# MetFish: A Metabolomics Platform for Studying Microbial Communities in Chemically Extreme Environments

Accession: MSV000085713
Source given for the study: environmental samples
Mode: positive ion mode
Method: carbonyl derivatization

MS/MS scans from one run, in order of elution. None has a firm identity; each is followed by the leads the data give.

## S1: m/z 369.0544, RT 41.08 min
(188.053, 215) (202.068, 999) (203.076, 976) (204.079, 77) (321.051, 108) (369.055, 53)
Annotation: C19H17N2S3+; most likely C19H16N2S3 as [M+H]+. No structure assigned. Likely class: Benzothiazoles.
Annotated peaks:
188.053 = C11H10NS+
202.068 = C12H12NS+
321.051 = C18H13N2S2+ (CH4S lost)
369.055 = precursor

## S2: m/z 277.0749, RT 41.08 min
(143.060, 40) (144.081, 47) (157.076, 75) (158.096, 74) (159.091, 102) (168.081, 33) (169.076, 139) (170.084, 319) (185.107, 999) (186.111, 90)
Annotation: Probably not a sample metabolite as such: calcium adduct ion, CaC14H13N4+.

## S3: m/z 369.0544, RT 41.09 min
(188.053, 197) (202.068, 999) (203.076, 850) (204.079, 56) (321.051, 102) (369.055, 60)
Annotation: C19H17N2S3+; most likely C19H16N2S3 as [M+H]+. No structure assigned. Likely class: Benzothiazoles.
Annotated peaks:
188.053 = C11H10NS+
202.068 = C12H12NS+
321.051 = C18H13N2S2+ (CH4S lost)
369.055 = precursor

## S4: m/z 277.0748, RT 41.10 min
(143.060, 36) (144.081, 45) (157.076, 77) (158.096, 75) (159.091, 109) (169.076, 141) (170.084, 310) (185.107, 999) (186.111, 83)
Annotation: Probably not a sample metabolite as such: calcium adduct ion, CaC14H13N4+.

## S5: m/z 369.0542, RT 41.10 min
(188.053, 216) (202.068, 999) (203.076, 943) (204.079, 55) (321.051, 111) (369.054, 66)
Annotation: C19H17N2S3+; most likely C19H16N2S3 as [M+H]+. No structure assigned. Likely class: Benzothiazoles.
Annotated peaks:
188.053 = C11H10NS+
202.068 = C12H12NS+
321.051 = C18H13N2S2+ (CH4S lost)
369.054 = precursor

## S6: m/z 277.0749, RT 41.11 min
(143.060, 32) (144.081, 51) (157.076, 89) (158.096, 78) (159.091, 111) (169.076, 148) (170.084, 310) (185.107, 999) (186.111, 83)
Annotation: Probably not a sample metabolite as such: calcium adduct ion, CaC14H13N4+.

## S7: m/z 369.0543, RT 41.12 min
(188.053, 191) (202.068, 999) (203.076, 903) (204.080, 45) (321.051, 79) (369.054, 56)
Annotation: C19H17N2S3+; most likely C19H16N2S3 as [M+H]+. No structure assigned. Likely class: Benzothiazoles.
Annotated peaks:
188.053 = C11H10NS+
202.068 = C12H12NS+
321.051 = C18H13N2S2+ (CH4S lost)
369.054 = precursor

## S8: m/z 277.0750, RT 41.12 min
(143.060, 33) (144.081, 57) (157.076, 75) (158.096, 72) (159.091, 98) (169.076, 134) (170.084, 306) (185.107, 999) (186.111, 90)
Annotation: Probably not a sample metabolite as such: calcium adduct ion, CaC14H13N4+.

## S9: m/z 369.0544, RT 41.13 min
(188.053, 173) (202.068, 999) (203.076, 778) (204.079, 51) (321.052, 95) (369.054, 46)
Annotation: C19H17N2S3+; most likely C19H16N2S3 as [M+H]+. No structure assigned. Likely class: Benzothiazoles.
Annotated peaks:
188.053 = C11H10NS+
202.068 = C12H12NS+
321.052 = C18H13N2S2+ (CH4S lost)
369.054 = precursor

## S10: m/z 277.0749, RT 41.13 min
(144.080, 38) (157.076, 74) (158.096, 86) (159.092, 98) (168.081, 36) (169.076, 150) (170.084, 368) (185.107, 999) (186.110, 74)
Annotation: Probably not a sample metabolite as such: calcium adduct ion, CaC14H13N4+.

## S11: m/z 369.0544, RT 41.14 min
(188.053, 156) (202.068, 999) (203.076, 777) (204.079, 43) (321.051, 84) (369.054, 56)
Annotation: C19H17N2S3+; most likely C19H16N2S3 as [M+H]+. No structure assigned. Likely class: Benzothiazoles.
Annotated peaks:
188.053 = C11H10NS+
202.068 = C12H12NS+
321.051 = C18H13N2S2+ (CH4S lost)
369.054 = precursor

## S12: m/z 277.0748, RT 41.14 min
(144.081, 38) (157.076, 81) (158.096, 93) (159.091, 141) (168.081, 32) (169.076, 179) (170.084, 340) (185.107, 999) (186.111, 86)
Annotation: Probably not a sample metabolite as such: calcium adduct ion, CaC14H13N4+.

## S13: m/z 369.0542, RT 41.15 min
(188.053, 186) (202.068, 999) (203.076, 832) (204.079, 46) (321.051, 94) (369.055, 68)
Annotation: C19H17N2S3+; most likely C19H16N2S3 as [M+H]+. No structure assigned. Likely class: Benzothiazoles.
Annotated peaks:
188.053 = C11H10NS+
202.068 = C12H12NS+
321.051 = C18H13N2S2+ (CH4S lost)
369.055 = precursor

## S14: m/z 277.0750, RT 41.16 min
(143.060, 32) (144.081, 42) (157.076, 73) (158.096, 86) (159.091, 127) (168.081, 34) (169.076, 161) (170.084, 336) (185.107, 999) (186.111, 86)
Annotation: Probably not a sample metabolite as such: calcium adduct ion, CaC14H13N4+.

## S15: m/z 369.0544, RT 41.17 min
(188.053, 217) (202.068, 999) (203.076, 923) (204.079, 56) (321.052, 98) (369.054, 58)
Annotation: C19H17N2S3+; most likely C19H16N2S3 as [M+H]+. No structure assigned.
Annotated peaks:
188.053 = C11H10NS+
202.068 = C12H12NS+
321.052 = C18H13N2S2+ (CH4S lost)
369.054 = precursor

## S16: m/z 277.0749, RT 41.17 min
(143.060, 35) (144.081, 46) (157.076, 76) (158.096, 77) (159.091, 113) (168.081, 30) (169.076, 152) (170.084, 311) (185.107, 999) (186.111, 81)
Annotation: Probably not a sample metabolite as such: calcium adduct ion, CaC14H13N4+.

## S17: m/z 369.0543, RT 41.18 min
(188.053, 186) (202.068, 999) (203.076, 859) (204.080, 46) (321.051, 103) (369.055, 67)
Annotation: C19H17N2S3+; most likely C19H16N2S3 as [M+H]+. No structure assigned. Likely class: Benzothiazoles.
Annotated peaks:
188.053 = C11H10NS+
202.068 = C12H12NS+
321.051 = C18H13N2S2+ (CH4S lost)
369.055 = precursor

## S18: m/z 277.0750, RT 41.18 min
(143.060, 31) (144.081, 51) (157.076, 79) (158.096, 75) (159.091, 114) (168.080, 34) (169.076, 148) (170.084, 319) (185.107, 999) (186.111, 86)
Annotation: Probably not a sample metabolite as such: calcium adduct ion, CaC14H13N4+.

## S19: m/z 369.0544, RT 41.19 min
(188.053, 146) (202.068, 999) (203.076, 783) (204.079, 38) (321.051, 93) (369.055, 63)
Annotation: C19H17N2S3+; most likely C19H16N2S3 as [M+H]+. No structure assigned. Likely class: Benzothiazoles.
Annotated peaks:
188.053 = C11H10NS+
202.068 = C12H12NS+
321.051 = C18H13N2S2+ (CH4S lost)
369.055 = precursor

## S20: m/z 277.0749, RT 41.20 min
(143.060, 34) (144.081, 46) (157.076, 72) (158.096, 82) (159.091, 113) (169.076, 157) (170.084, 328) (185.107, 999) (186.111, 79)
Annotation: Probably not a sample metabolite as such: calcium adduct ion, CaC14H13N4+.

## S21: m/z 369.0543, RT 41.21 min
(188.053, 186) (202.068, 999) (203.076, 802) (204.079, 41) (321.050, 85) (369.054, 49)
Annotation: C19H17N2S3+; most likely C19H16N2S3 as [M+H]+. No structure assigned.
Annotated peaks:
188.053 = C11H10NS+
202.068 = C12H12NS+
321.050 = C18H13N2S2+ (CH4S lost)
369.054 = precursor

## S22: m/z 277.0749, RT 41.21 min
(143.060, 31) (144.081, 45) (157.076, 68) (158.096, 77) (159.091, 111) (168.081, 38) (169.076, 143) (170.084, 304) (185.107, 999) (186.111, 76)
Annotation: Probably not a sample metabolite as such: calcium adduct ion, CaC14H13N4+.

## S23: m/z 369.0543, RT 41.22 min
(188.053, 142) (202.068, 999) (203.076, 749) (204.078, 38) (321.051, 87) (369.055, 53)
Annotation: C19H17N2S3+; most likely C19H16N2S3 as [M+H]+. No structure assigned. Likely class: Benzothiazoles.
Annotated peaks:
188.053 = C11H10NS+
202.068 = C12H12NS+
321.051 = C18H13N2S2+ (CH4S lost)
369.055 = precursor

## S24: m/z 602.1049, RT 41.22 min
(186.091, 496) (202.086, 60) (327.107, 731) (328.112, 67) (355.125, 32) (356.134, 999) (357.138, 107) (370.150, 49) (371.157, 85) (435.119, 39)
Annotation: Formula: undetermined. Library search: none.

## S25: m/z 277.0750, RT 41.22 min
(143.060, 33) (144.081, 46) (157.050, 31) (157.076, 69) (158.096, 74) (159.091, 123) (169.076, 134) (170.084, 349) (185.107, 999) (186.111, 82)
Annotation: Probably not a sample metabolite as such: calcium adduct ion, CaC14H13N4+.

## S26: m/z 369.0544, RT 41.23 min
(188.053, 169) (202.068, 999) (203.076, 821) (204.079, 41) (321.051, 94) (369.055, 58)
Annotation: C19H17N2S3+; most likely C19H16N2S3 as [M+H]+. No structure assigned. Likely class: Benzothiazoles.
Annotated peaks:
188.053 = C11H10NS+
202.068 = C12H12NS+
321.051 = C18H13N2S2+ (CH4S lost)
369.055 = precursor

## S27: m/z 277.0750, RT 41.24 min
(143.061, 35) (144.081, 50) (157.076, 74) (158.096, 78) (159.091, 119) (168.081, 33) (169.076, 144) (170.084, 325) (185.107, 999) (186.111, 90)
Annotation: Probably not a sample metabolite as such: calcium adduct ion, CaC14H13N4+.

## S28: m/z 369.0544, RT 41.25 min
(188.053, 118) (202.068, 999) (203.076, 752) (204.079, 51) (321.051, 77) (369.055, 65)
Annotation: C19H17N2S3+; most likely C19H16N2S3 as [M+H]+. No structure assigned. Likely class: Benzothiazoles.
Annotated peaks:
188.053 = C11H10NS+
202.068 = C12H12NS+
321.051 = C18H13N2S2+ (CH4S lost)
369.055 = precursor

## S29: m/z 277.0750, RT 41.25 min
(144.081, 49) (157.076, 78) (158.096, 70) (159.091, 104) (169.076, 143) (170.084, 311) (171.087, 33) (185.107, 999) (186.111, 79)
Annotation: Probably not a sample metabolite as such: calcium adduct ion, CaC14H13N4+.

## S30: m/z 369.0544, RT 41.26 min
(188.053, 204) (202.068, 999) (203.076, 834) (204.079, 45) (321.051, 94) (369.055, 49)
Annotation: C19H17N2S3+; most likely C19H16N2S3 as [M+H]+. No structure assigned. Likely class: Benzothiazoles.
Annotated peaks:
188.053 = C11H10NS+
202.068 = C12H12NS+
321.051 = C18H13N2S2+ (CH4S lost)
369.055 = precursor
